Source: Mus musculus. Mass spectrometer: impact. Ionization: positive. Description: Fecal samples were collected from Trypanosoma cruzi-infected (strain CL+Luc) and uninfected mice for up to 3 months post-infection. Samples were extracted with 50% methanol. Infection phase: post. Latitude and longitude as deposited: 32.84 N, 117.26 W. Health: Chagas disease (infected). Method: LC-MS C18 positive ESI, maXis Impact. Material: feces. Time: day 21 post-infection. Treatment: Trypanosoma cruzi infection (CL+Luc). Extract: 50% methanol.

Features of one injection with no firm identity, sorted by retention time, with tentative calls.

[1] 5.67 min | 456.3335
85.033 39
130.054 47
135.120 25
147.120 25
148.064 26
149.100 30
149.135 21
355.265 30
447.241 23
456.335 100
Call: Tentative composition C25H46NO6+. This scan alone may not settle the call. Much of the strong signal is not assigned to this ion.

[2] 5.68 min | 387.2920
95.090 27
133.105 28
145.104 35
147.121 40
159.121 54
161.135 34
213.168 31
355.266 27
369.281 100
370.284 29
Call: Ion formula C25H39O3+; adduct and structure open. This scan alone may not settle the call. Much of the strong signal is not assigned to this ion.

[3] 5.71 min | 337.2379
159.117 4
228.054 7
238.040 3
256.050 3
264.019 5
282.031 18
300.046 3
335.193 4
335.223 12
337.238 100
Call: Tentative composition C20H33O4+. This scan alone may not settle the call.
